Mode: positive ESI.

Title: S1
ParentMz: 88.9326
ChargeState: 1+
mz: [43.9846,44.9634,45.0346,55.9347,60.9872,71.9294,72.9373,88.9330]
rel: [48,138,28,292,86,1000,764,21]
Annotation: Likely inorganic or metal-containing ion. Confidence 0.80.

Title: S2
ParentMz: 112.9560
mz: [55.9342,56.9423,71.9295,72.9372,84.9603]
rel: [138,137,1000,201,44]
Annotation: Likely inorganic or metal-containing ion. Confidence 0.80.

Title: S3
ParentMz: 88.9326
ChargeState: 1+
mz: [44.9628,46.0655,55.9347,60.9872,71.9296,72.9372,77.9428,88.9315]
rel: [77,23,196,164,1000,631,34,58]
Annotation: Likely inorganic or metal-containing ion. Confidence 0.80.

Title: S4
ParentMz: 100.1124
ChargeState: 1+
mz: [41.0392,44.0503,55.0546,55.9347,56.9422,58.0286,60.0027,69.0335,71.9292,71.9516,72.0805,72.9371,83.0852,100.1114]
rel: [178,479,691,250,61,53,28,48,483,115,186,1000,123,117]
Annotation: C6H14N+; most likely C6H13N as [M+H]+. No structure assigned.

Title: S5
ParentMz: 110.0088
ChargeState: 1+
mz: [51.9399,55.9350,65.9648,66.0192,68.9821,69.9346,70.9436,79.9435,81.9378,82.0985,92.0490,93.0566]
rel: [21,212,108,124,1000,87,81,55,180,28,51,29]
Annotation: Likely inorganic or metal-containing ion. Confidence 0.80.

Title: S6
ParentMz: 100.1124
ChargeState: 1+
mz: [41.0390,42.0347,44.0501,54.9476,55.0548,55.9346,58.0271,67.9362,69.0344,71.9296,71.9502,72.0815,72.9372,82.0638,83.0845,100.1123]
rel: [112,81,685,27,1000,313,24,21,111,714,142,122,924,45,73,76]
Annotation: C6H14N+; most likely C6H13N as [M+H]+. No structure assigned. Some main peaks are unassigned, so the spectrum may be mixed.

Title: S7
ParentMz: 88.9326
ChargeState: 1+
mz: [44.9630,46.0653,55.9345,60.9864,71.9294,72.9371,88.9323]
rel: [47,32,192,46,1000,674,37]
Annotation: Likely inorganic or metal-containing ion. Confidence 0.80.

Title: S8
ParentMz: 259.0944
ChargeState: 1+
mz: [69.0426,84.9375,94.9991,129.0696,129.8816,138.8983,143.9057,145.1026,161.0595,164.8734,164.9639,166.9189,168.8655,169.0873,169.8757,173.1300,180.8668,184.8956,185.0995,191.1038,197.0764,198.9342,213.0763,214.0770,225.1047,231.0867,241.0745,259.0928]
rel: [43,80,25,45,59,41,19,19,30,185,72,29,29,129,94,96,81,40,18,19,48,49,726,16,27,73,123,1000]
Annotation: Tentative composition C13H16NaO4+. This ion alone may not settle the call.

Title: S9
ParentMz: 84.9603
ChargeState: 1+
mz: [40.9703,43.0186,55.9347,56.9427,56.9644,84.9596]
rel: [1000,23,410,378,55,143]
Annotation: Likely inorganic or metal-containing ion. Confidence 0.80.

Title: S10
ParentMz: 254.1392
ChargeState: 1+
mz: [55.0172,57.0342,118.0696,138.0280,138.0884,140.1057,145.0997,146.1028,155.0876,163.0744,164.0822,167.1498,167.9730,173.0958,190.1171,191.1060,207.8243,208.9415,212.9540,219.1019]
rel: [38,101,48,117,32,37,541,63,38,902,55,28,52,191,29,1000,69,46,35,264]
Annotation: Neutral losses: H2O + NH3 to 219.1019, C3H9NO2 to 163.0744. Small ions: 57.0342 C3H5O+.

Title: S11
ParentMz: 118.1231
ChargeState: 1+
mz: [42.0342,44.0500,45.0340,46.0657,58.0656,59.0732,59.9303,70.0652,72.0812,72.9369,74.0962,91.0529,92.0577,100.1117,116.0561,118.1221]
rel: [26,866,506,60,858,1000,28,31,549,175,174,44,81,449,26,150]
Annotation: [M+H]+ of C6H15NO, probably N,N-Diethylethanolamine, CCN(CC)CCO. Confidence 0.80.
Peak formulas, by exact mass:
m/z 118.1221 C6H16NO+ precursor
m/z 100.1117 C6H14N+ loss of H2O
m/z 74.0962 C4H12N+ loss of C2H4O
m/z 72.0812 C4H10N+ loss of C2H6O
m/z 58.0656 C3H8N+ loss of C3H8O
m/z 46.0657 C2H8N+ loss of C4H8O
m/z 45.0340 C2H5O+ loss of C4H11N
m/z 44.0500 C2H6N+ loss of C4H10O
Possible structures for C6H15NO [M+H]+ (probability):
N,N-Diethylethanolamine, CCN(CC)CCO (0.80)
not listed (0.20)

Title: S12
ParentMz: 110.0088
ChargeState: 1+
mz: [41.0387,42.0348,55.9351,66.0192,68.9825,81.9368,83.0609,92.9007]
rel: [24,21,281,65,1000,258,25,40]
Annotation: Likely inorganic or metal-containing ion. Confidence 0.80.

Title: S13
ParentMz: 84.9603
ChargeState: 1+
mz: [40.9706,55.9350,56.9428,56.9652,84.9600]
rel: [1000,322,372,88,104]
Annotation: Likely inorganic or metal-containing ion. Confidence 0.80.

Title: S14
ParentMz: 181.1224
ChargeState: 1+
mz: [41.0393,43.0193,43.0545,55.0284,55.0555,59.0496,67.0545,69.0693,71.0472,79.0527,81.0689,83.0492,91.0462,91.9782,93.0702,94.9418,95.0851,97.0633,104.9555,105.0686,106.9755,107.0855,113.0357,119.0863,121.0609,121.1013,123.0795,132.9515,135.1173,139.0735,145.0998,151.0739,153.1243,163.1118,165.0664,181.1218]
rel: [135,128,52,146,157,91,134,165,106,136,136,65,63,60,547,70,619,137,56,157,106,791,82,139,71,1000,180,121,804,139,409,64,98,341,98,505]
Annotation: [M+H]+ of C11H16O2, probably Dihydroactinidiolide, CC1(C)CCCC2(C)OC(=O)C=C12. Class: Benzofurans. Confidence 0.79.
Peak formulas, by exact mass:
m/z 181.1218 C11H17O2+ precursor
m/z 163.1118 C11H15O+ loss of H2O
m/z 135.1173 C10H15+ loss of CH2O2
m/z 123.0795 C8H11O+ loss of C3H6O
m/z 121.1013 C9H13+ loss of C2H4O2
m/z 119.0863 C9H11+ loss of C2H6O2
m/z 107.0855 C8H11+ loss of C3H6O2
m/z 95.0851 C7H11+ loss of C4H6O2
m/z 93.0702 C7H9+ loss of C4H8O2
m/z 83.0492 C5H7O+ loss of C6H10O
m/z 81.0689 C6H9+ loss of C5H8O2
m/z 69.0693 C5H9+ loss of C6H8O2
m/z 67.0545 C5H7+ loss of C6H10O2
m/z 59.0496 C3H7O+ loss of C8H10O
m/z 43.0545 C3H7+ loss of C8H10O2
m/z 41.0393 C3H5+ loss of C8H12O2
Possible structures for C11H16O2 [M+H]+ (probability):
Dihydroactinidiolide, CC1(C)CCCC2(C)OC(=O)C=C12 (0.79)
not listed (0.21)

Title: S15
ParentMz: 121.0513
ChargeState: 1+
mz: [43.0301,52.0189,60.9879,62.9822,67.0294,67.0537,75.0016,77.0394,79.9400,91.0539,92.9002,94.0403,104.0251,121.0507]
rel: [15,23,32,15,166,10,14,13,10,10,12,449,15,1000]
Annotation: [M+H]+ of C5H4N4, probably Purine, c1ncc2nc[nH]c2n1. Confidence 0.79.
Peak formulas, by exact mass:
m/z 121.0507 C5H5N4+ precursor
m/z 94.0403 C4H4N3+ loss of HCN
m/z 67.0294 C3H3N2+ loss of C2H2N2
m/z 52.0189 C3H2N+ loss of C2H3N3
Possible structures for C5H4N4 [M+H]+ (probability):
Purine, c1ncc2nc[nH]c2n1 (0.79)
4-aminopyrimidine-5-carbonitrile, N#Cc1cncnc1N (0.04)
1H-pyrrolo[2,3-d]imidazol-5-imine, N=C1C=c2[nH]cnc2=N1 (0.03)
not listed (0.14)

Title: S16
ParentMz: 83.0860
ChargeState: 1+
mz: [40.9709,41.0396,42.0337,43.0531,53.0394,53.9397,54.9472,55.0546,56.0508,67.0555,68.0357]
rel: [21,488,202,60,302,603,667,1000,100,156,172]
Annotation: Tentative composition C6H11+. This spectrum alone may not be enough to confirm it.

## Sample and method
Organism: Homo sapiens
Mass spectrometer: 6545 Q-TOF LC/MS
Sample: dose: 30 uL injection
Project: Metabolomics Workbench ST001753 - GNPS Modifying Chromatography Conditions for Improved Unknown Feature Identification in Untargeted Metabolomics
